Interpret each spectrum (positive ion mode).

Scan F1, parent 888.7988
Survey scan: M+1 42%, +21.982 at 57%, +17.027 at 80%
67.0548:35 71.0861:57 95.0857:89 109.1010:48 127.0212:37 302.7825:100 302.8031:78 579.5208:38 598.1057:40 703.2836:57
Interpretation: Composition C56H106NO6+; not identified further. A better scan would help confirm this. Much of the strong signal is not assigned to this ion. tR 20.3 min. CE 30.

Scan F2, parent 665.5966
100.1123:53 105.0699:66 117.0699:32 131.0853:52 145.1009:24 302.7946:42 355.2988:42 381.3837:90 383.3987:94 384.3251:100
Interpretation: No formula scored well. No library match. tR 20.3 min. CE 30.

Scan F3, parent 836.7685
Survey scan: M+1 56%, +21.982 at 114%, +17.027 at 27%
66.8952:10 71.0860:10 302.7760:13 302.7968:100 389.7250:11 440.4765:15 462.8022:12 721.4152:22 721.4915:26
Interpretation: Composition C52H102NO6+; not identified further. A better scan would help confirm this. Much of the strong signal is not assigned to this ion. tR 20.3 min. CE 30.

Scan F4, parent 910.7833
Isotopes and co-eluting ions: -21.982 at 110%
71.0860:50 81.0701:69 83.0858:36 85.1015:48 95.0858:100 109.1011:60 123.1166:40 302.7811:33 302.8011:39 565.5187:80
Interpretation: Ion formula probably C58H104NO6+. tR 20.3 min. CE 30.
Fragment ions: 565.5187: C36H69O4+; 123.1166: C9H15+; 109.1011: C8H13+; 95.0858: C7H11+; 85.1015: C6H13+; 83.0858: C6H11+; 81.0701: C6H9+; 71.0860: C5H11+

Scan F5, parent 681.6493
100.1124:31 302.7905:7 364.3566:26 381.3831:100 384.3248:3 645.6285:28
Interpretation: Composition C42H85N2O4+; not identified further. tR 20.2 min. CE 30.

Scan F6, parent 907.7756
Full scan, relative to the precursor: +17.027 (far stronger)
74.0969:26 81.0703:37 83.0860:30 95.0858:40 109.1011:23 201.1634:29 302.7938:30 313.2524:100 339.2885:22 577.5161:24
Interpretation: Ion formula probably C59H103O6+. tR 20.2 min. CE 30.
Fragment ions: 313.2524: C22H33O+; 201.1634: C15H21+; 109.1011: C8H13+; 95.0858: C7H11+; 83.0860: C6H11+; 81.0703: C6H9+

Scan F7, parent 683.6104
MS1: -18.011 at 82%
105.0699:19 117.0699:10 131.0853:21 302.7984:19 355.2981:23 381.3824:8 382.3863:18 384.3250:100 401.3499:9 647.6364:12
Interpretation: Precursor loses HCl to 647.6364. No formula scored well. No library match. tR 20.3 min. CE 30.

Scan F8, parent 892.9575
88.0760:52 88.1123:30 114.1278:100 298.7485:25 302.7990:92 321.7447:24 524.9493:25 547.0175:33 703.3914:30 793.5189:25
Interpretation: No formula scored well. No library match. tR 20.3 min. CE 30.

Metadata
MS platform: Thermo Q Exactive HF-X Orbitrap
Run details: run type: pooled QC; method: data-dependent MS2, positive mode; chromatography: Reversed phase; Thermo Accucore C30 (150 x 2.1mm,2.6um); material: Hep3B Cells
Dataset: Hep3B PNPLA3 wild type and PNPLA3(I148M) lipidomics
